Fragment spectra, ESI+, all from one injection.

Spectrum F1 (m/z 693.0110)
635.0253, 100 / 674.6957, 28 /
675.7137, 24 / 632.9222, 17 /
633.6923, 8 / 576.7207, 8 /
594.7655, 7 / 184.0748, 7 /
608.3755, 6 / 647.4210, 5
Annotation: Likely inorganic or metal-containing ion. This scan alone may not settle the call. Estimated probability 0.78. Retention 4638 s.

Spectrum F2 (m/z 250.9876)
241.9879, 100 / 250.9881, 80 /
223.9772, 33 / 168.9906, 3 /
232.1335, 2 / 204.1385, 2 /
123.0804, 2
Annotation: Likely inorganic or metal-containing ion. Estimated probability 0.80. Retention 4681 s.

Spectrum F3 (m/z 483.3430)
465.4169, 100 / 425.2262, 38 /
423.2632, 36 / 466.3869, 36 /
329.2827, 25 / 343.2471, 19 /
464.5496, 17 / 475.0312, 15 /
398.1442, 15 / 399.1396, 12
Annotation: Best ion formula, uncertain: C29H48NaO4+. Another ion of the same compound would help confirm this. Retention 4642 s.

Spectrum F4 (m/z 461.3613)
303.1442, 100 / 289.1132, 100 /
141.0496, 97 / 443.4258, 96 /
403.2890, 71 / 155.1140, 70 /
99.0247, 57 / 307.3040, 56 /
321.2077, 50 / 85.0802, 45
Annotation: Best ion formula, uncertain: C29H49O4+. This scan alone may not settle the call. Some main peaks are unassigned, so the spectrum may be mixed. Retention 4671 s.

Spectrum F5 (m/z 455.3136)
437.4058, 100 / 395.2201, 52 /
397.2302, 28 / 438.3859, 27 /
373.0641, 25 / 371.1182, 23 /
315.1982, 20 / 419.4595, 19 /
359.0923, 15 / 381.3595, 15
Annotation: Best ion formula, uncertain: C27H44NaO4+. Another ion of the same compound would help confirm this. Some main peaks are unassigned, so the spectrum may be mixed. Retention 4676 s.

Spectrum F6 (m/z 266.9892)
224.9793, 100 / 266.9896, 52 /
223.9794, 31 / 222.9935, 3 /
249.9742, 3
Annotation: Likely inorganic or metal-containing ion. Estimated probability 0.80. Retention 4644 s.

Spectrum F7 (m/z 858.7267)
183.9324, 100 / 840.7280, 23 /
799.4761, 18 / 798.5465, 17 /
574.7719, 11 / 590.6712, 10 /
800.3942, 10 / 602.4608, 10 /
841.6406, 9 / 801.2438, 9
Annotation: Best ion formula, uncertain: C50H101NO7P+. Another ion of the same compound would help confirm this. Some main peaks are unassigned, so the spectrum may be mixed. Retention 4681 s.

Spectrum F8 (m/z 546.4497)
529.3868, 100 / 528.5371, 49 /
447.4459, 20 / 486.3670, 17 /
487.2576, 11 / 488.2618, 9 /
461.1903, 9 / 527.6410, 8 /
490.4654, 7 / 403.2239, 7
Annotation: Best ion formula, uncertain: C34H60NO4+. This scan alone may not settle the call. Some main peaks are unassigned, so the spectrum may be mixed. Retention 4639 s.

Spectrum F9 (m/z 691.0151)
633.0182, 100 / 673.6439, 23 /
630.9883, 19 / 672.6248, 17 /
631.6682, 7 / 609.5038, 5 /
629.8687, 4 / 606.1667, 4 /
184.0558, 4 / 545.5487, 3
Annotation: Likely inorganic or metal-containing ion. This scan alone may not settle the call. Estimated probability 0.78. Retention 4661 s.

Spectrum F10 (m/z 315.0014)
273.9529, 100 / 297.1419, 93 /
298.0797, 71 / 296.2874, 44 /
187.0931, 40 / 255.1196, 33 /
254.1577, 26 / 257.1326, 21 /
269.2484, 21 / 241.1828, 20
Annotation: Likely inorganic or metal-containing ion. This scan alone may not settle the call. Estimated probability 0.76. Retention 4623 s.

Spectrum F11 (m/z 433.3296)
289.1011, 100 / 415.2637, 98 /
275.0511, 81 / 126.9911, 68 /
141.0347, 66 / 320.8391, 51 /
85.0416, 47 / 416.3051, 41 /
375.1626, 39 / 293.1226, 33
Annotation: Best ion formula, uncertain: C27H45O4+. This scan alone may not settle the call. Some main peaks are unassigned, so the spectrum may be mixed. Retention 4680 s.

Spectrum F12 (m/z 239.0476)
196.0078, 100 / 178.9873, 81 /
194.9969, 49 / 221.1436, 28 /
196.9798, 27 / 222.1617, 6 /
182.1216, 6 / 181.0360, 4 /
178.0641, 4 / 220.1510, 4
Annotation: Likely inorganic or metal-containing ion. This scan alone may not settle the call. Estimated probability 0.78. Retention 4635 s.

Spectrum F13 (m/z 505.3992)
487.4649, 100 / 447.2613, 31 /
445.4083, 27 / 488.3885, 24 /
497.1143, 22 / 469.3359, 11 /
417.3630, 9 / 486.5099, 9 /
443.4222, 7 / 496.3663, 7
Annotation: Best ion formula, uncertain: C30H53N2O4+. This scan alone may not settle the call. Some main peaks are unassigned, so the spectrum may be mixed. Retention 4632 s.

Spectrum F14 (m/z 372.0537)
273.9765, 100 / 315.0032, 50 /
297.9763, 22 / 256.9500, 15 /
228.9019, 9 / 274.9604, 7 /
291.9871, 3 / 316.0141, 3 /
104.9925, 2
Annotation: Likely inorganic or metal-containing ion. Estimated probability 0.80. Retention 4616 s.

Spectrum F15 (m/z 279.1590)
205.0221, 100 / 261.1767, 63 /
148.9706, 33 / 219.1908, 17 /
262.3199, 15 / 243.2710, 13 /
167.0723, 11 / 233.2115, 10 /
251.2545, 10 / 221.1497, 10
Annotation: Ion formula C16H23O4+; adduct and structure open. This scan alone may not settle the call. Some main peaks are unassigned, so the spectrum may be mixed. Retention 4663 s.

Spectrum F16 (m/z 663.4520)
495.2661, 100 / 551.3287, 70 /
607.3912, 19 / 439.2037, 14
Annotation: [M+H]+ of C42H63O4P; best candidate, uncertain: Tris(2,4-di-tert-butylphenyl)phosphate, CC(C)(C)c1ccc(OP(=O)(Oc2ccc(C(C)(C)C)cc2C(C)(C)C)Oc2ccc(C(C)(C)C)cc2C(C)(C)C)c(C(C)(C)C)c1. Estimated probability 0.54. Retention 4630 s.
Chance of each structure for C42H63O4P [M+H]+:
  54% Tris(2,4-di-tert-butylphenyl)phosphate, CC(C)(C)c1ccc(OP(=O)(Oc2ccc(C(C)(C)C)cc2C(C)(C)C)Oc2ccc(C(C)(C)C)cc2C(C)(C)C)c(C(C)(C)C)c1
  4% tris(3,5-ditert-butylphenyl) phosphate, CC(C)(C)c1cc(OP(=O)(Oc2cc(C(C)(C)C)cc(C(C)(C)C)c2)Oc2cc(C(C)(C)C)cc(C(C)(C)C)c2)cc(C(C)(C)C)c1
  42% something else
Annotated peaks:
  m/z 439.2037 C26H32O4P+
  m/z 495.2661 C30H40O4P+ (C12H24 lost)
  m/z 551.3287 C34H48O4P+ (C8H16 lost)
  m/z 607.3912 C38H56O4P+ (C4H8 lost)

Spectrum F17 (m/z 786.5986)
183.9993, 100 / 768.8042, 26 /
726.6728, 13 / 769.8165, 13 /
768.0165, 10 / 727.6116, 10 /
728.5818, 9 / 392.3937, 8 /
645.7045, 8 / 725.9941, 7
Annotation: Best ion formula, uncertain: C44H85NO8P+. Retention 4616 s.

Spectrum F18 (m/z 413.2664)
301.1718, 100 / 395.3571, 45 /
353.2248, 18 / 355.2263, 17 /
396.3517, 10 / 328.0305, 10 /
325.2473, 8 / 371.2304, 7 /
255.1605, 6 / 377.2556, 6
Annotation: Best ion formula, uncertain: C24H38NaO4+. This scan alone may not settle the call. Some main peaks are unassigned, so the spectrum may be mixed. Retention 4679 s.

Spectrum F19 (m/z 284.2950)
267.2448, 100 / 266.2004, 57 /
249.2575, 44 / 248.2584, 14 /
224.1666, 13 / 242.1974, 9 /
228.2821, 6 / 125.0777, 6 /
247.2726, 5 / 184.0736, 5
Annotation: Best ion formula, uncertain: C18H38NO+. This scan alone may not settle the call. Some main peaks are unassigned, so the spectrum may be mixed. Retention 4674 s.

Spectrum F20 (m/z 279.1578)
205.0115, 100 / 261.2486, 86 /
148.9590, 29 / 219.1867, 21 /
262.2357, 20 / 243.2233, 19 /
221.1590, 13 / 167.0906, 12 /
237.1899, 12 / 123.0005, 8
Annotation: Ion formula C16H23O4+; adduct and structure open. This scan alone may not settle the call. Some main peaks are unassigned, so the spectrum may be mixed. Retention 4599 s.

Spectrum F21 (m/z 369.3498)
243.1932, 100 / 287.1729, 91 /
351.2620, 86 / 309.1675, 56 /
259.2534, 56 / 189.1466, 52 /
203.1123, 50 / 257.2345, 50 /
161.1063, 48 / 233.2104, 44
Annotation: Ion formula C27H45+; adduct and structure open. This scan alone may not settle the call. Some main peaks are unassigned, so the spectrum may be mixed. Retention 4605 s.

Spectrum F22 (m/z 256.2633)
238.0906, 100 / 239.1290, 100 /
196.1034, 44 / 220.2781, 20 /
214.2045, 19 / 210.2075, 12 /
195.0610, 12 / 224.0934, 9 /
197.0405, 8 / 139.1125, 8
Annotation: Best ion formula, uncertain: C16H34NO+. This scan alone may not settle the call. Some main peaks are unassigned, so the spectrum may be mixed. Retention 4672 s.

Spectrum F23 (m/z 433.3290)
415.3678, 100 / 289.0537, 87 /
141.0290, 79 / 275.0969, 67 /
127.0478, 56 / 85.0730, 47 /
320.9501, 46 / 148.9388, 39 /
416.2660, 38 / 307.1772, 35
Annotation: Best ion formula, uncertain: C27H45O4+. This scan alone may not settle the call. Some main peaks are unassigned, so the spectrum may be mixed. Retention 4614 s.

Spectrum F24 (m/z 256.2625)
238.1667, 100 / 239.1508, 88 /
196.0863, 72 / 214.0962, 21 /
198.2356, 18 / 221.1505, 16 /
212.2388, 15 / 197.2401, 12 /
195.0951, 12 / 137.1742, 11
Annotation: Best ion formula, uncertain: C16H34NO+. This scan alone may not settle the call. Some main peaks are unassigned, so the spectrum may be mixed. Retention 4598 s.

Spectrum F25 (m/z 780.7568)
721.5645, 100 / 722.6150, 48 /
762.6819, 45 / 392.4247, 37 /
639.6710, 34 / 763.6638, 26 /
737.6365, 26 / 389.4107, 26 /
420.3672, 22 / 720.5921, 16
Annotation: Best ion formula, uncertain: C53H98NO2+. Some main peaks are unassigned, so the spectrum may be mixed. Retention 4608 s.

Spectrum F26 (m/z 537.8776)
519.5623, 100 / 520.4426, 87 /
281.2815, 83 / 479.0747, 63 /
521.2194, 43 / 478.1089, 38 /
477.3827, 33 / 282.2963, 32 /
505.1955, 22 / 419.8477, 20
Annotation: Likely inorganic or metal-containing ion. This scan alone may not settle the call. Estimated probability 0.78. Retention 4648 s.

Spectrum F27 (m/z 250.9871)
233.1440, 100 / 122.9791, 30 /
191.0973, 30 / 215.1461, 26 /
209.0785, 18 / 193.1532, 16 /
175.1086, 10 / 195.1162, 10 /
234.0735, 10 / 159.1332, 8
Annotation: Likely inorganic or metal-containing ion. This scan alone may not settle the call. Estimated probability 0.78. Retention 4610 s.

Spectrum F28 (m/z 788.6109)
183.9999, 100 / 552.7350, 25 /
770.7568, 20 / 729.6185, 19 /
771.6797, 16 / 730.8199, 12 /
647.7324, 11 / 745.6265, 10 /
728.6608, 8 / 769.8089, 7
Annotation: A weak lead: PC 36:1, C44H86NO8P, [M+H]+. This scan alone may not settle the call. Estimated probability 0.56. Retention 4596 s.
Annotated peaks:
  m/z 183.9999 C3H7NO6P+
  m/z 729.6185 C43H86O6P+ (CHNO2 lost)

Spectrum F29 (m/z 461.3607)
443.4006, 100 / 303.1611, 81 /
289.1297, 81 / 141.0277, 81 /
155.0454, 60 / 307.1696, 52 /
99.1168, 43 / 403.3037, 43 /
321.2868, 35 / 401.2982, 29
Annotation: Best ion formula, uncertain: C29H49O4+. This scan alone may not settle the call. Some main peaks are unassigned, so the spectrum may be mixed. Retention 4603 s.

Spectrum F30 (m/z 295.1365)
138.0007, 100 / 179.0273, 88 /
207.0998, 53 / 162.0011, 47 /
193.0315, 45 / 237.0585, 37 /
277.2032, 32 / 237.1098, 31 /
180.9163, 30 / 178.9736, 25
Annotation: No annotation. Retention 4665 s.

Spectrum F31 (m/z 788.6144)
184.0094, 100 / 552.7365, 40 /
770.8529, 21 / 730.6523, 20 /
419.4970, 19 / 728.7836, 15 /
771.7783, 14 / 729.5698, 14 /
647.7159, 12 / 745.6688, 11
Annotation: Best ion formula, uncertain: C44H87NO8P+. Retention 4675 s.

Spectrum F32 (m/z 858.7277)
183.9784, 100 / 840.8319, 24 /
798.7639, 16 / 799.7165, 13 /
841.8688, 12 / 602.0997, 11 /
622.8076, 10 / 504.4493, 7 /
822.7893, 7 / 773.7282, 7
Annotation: Best ion formula, uncertain: C50H101NO7P+. Another ion of the same compound would help confirm this. Retention 4612 s.

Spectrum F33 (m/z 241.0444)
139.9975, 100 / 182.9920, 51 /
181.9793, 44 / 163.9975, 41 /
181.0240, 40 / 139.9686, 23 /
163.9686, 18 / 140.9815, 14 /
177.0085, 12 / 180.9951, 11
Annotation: Likely inorganic or metal-containing ion. This scan alone may not settle the call. Estimated probability 0.74. Retention 4683 s.

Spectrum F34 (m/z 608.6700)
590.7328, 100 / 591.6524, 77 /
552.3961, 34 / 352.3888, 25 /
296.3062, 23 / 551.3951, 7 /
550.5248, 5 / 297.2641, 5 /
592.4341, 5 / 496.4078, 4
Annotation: Best ion formula, uncertain: C41H86NO+. This scan alone may not settle the call. Retention 4653 s.

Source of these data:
Organism: Homo sapiens
Mass spectrometer: LTQ Orbitrap Velos
Study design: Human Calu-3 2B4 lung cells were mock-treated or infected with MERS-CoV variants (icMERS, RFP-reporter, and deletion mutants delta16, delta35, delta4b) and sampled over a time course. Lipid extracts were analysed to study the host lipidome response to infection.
Sample: treatment: MERS-CoV delta4b mutant infection; material: Calu-3 2B4 cells; time: 12 hours; method: lipidomics, positive mode
Title: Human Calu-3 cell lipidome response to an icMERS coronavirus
